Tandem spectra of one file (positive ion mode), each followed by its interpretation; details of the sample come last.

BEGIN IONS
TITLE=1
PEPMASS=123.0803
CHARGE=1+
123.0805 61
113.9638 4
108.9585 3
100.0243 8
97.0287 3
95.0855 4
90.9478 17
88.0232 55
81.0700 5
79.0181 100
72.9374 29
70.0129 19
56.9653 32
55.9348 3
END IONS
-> Likely formula C8H10O ([M+H]+, ion C8H11O+). It comes off at 388 s.

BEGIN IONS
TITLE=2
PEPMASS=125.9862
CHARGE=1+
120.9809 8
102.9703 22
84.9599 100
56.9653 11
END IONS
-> Likely calcium adduct ion: CaC3H4NO2+. It comes off at 390 s.

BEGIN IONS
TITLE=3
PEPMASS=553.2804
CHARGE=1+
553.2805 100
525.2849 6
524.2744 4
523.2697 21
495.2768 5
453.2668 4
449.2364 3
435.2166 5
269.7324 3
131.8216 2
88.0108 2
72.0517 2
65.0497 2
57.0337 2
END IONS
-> Precursor loses CO to 525.2849, CH2O to 523.2697. Low-mass fragments fit 57.0337 C3H5O+. It comes off at 399 s.

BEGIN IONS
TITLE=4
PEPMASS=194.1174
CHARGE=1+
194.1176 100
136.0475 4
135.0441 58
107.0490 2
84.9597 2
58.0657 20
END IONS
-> [M]+ of C11H16NO2; best candidate, uncertain: (4-carboxyphenyl)methyl-trimethylazanium, C[N+](C)(C)Cc1ccc(C(=O)O)cc1. It comes off at 401 s.
Peaks: 194.1176 = C11H16NO2+ (precursor); 135.0441 = C8H7O2+ loss of C3H9N; 107.0490 = C7H7O+ loss of C4H9NO; 58.0657 = C3H8N+ loss of C8H8O2
Chance of each structure for C11H16NO2 [M]+: (4-carboxyphenyl)methyl-trimethylazanium, C[N+](C)(C)Cc1ccc(C(=O)O)cc1, p=57%; (3-carboxyphenyl)methyl-trimethylazanium, C[N+](C)(C)Cc1cccc(C(=O)O)c1, p=6%; something else, p=37%

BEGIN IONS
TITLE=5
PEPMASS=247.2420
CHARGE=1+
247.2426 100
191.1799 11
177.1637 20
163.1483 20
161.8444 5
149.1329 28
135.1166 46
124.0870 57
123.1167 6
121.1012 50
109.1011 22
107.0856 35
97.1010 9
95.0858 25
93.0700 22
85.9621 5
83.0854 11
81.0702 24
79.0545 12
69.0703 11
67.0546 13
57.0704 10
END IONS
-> The ion is C18H31+. It comes off at 406 s.
Peaks: 247.2426 = C18H31+ (precursor); 191.1799 = C14H23+ loss of C4H8; 177.1637 = C13H21+ loss of C5H10; 163.1483 = C12H19+ loss of C6H12; 149.1329 = C11H17+ loss of C7H14; 135.1166 = C10H15+ loss of C8H16; 123.1167 = C9H15+ loss of C9H16; 121.1012 = C9H13+ loss of C9H18; 109.1011 = C8H13+ loss of C10H18; 107.0856 = C8H11+ loss of C10H20; 97.1010 = C7H13+ loss of C11H18; 95.0858 = C7H11+ loss of C11H20; 93.0700 = C7H9+ loss of C11H22; 83.0854 = C6H11+ loss of C12H20; 81.0702 = C6H9+ loss of C12H22; 79.0545 = C6H7+ loss of C12H24; 69.0703 = C5H9+ loss of C13H22; 67.0546 = C5H7+ loss of C13H24; 57.0704 = C4H9+ loss of C14H22

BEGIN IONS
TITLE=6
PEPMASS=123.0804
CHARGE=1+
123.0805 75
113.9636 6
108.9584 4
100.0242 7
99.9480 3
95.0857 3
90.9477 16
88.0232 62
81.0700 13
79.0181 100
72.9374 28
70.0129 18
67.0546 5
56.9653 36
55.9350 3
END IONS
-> Likely formula C8H10O ([M+H]+, ion C8H11O+). It comes off at 419 s.

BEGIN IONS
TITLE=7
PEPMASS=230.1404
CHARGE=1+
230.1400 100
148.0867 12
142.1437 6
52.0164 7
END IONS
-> Ion formula probably C12H16N5+. A better scan would help confirm this. It comes off at 427 s.

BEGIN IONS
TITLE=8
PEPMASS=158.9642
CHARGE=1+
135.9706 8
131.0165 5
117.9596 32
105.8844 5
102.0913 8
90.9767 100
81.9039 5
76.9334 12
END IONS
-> Reads as inorganic or metal-containing ion. It comes off at 428 s.

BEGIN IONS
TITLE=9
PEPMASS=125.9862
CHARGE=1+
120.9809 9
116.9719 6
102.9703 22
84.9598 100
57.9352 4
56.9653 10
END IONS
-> Reads as inorganic or metal-containing ion. It comes off at 431 s.

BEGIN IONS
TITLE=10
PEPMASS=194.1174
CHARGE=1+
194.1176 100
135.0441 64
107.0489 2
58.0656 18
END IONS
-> [M]+ of C11H16NO2; best candidate, uncertain: (4-carboxyphenyl)methyl-trimethylazanium, C[N+](C)(C)Cc1ccc(C(=O)O)cc1. It comes off at 432 s.
Peaks: 194.1176 = C11H16NO2+ (precursor); 135.0441 = C8H7O2+ loss of C3H9N; 58.0656 = C3H8N+ loss of C8H8O2
Chance of each structure for C11H16NO2 [M]+: (4-carboxyphenyl)methyl-trimethylazanium, C[N+](C)(C)Cc1ccc(C(=O)O)cc1, p=58%; (3-carboxyphenyl)methyl-trimethylazanium, C[N+](C)(C)Cc1cccc(C(=O)O)c1, p=6%; something else, p=36%

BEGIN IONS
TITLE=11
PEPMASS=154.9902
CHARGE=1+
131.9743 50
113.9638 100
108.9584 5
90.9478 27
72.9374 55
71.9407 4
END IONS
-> Reads as inorganic or metal-containing ion. It comes off at 432 s.

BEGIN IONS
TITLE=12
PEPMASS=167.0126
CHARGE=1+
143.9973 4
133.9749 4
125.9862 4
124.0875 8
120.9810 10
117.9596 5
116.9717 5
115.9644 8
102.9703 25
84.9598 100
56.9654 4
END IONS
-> Reads as inorganic or metal-containing ion. It comes off at 435 s.

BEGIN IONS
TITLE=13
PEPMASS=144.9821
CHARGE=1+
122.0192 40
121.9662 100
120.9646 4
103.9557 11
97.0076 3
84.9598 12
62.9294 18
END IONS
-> Reads as inorganic or metal-containing ion. It comes off at 440 s.

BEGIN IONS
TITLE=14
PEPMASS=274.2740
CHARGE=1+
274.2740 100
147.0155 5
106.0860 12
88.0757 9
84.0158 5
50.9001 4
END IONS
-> [M+H]+ of C16H35NO2; a weak lead is Lauryldiethanolamine, CCCCCCCCCCCCN(CCO)CCO or something close to it. It comes off at 447 s.
Peaks: 274.2740 = C16H36NO2+ (precursor); 106.0860 = C4H12NO2+ loss of C12H24; 88.0757 = C4H10NO+ loss of C12H26O
Chance of each structure: Palmitic acid, CCCCCCCCCCCCCCCC(=O)O as [M+NH4]+, p=30%; Lauryldiethanolamine, CCCCCCCCCCCCN(CCO)CCO as [M+H]+, p=30%; something else, p=40%

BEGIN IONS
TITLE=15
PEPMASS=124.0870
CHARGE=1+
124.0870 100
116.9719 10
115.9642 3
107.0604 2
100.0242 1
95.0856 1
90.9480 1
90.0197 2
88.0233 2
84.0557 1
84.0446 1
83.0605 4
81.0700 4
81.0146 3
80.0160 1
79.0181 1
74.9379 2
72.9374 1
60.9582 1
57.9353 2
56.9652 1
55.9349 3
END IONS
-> The ion is C6H10N3+. It comes off at 449 s.

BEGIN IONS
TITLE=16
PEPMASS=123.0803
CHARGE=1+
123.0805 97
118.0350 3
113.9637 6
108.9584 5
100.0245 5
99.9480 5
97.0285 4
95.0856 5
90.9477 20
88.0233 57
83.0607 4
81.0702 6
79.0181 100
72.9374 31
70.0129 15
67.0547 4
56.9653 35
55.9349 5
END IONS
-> Likely formula C8H10O ([M+H]+, ion C8H11O+). It comes off at 450 s.

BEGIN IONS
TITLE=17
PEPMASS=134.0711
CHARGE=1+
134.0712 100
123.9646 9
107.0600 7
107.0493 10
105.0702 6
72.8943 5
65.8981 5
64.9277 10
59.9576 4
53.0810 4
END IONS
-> Ion formula probably C7H8N3+. It comes off at 450 s.

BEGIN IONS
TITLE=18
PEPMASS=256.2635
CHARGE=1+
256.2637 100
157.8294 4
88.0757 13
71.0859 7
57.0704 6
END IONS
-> [M+H]+ of C16H33NO; a weak lead is 4-Dodecylmorpholine, CCCCCCCCCCCCN1CCOCC1 or something close to it. It comes off at 452 s.
Peaks: 256.2637 = C16H34NO+ (precursor); 88.0757 = C4H10NO+ loss of C12H24; 71.0859 = C5H11+ loss of C11H23NO; 57.0704 = C4H9+ loss of C12H25NO
Chance of each structure: 4-Dodecylmorpholine, CCCCCCCCCCCCN1CCOCC1 as [M+H]+, p=51%; Palmitamide, CCCCCCCCCCCCCCCC(N)=O as [M+H]+, p=6%; Lauryldiethanolamine, CCCCCCCCCCCCN(CCO)CCO as [M+H-H2O]+, p=4%; something else, p=39%

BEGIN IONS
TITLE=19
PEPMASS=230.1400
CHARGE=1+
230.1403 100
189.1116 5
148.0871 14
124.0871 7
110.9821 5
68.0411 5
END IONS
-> Ion formula probably C12H16N5+. It comes off at 457 s.
Peaks: 230.1403 = C12H16N5+ (precursor); 148.0871 = C8H10N3+ loss of C4H6N2; 124.0871 = C6H10N3+ loss of C6H6N2

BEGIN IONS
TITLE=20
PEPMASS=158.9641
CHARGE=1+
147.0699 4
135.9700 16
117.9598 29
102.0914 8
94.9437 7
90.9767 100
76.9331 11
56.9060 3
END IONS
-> Reads as inorganic or metal-containing ion. It comes off at 458 s.

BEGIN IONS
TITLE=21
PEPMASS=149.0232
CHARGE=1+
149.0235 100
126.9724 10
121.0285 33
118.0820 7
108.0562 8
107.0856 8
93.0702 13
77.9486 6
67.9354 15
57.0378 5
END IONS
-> Ion formula probably C8H5O3+. It comes off at 462 s.

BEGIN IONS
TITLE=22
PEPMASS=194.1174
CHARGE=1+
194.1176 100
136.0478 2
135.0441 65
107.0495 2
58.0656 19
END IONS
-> [M]+ of C11H16NO2; best candidate, uncertain: (4-carboxyphenyl)methyl-trimethylazanium, C[N+](C)(C)Cc1ccc(C(=O)O)cc1. It comes off at 462 s.
Peaks: 194.1176 = C11H16NO2+ (precursor); 135.0441 = C8H7O2+ loss of C3H9N; 58.0656 = C3H8N+ loss of C8H8O2
Chance of each structure for C11H16NO2 [M]+: (4-carboxyphenyl)methyl-trimethylazanium, C[N+](C)(C)Cc1ccc(C(=O)O)cc1, p=58%; (3-carboxyphenyl)methyl-trimethylazanium, C[N+](C)(C)Cc1cccc(C(=O)O)c1, p=6%; something else, p=36%

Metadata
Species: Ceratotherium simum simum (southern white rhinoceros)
Mass spectrometer: Q Exactive
Sample metadata: method: C18 reverse phase, positive ESI, Q Exactive; extract: methanol-water (1:1); sex: female; health: healthy; material: feces; setting: zoo; latitude and longitude as deposited: 32.88 N, 117.23 W
Project: SD Zoo - Rhino fecal samples 2019
